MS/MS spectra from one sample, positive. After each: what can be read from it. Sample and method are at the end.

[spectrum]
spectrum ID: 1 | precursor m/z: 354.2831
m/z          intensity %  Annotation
55.0548      7            C4H7+
57.0703      13           C4H9+
59.0497      75           C3H7O+
60.0530      6
87.0442      26           C4H7O2+
89.0599      69           C4H9O2+
90.0631      19
101.0595     21           C5H9O2+
101.0962     18           C6H13O+
102.0997     5
103.0389     100          C4H7O3+
103.0751     31           C5H11O2+
104.0422     27
104.0785     6
117.0907     28           C6H13O2+
133.0851     5            C6H13O3+
145.1219     12           C8H17O2+
308.9003     14
Best ion formula, uncertain: C17H40NO6+. Retention time: 773 s.

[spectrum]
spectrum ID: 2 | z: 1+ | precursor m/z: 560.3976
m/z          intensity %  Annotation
50.9721      5
62.0270      6
66.0485      5
67.9048      12
67.9082      6
79.0742      4
89.0599      100          C4H9O2+
101.0963     6            C6H13O+
114.0913     6
133.0859     22           C6H13O3+
177.1108     6
237.2478     6
326.1490     5
508.6153     5
552.9245     6
Ion C26H58NO11+, likely [M+NH4]+ of C26H54O11; structure open. Likely class: Organooxygen compounds. This scan alone may not settle the call. Retention time: 785 s.
Chance of each structure for C26H54O11 [M+NH4]+: 9% CC(CO)OCC(C)OCC(C)OCC(C)OCC(C)OCC(C)OCCOCCOCCOCCO (in silico); 3% CC(O)COC(C)COC(C)COC(C)COC(C)COC(C)COCCOCCOCCOCCO (in silico); 88% none of these

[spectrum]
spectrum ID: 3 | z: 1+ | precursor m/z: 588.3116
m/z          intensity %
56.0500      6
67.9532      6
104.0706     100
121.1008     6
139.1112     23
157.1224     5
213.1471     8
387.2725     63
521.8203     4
Fragments with one fitting formula: 121.1008 C9H13+, 104.0706 C4H10NO2+, 56.0500 C3H6N+. Tentative formulas, best first: C32H46NO9+, score 0.08. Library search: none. Retention time: 762 s.

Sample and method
Species: Roseibacterium elongatum
Acquired on: Q Exactive Plus
Preparation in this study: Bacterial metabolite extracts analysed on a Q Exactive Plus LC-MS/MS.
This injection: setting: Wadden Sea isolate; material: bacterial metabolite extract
Study: microbeMASST submission MPI Bremen
Repository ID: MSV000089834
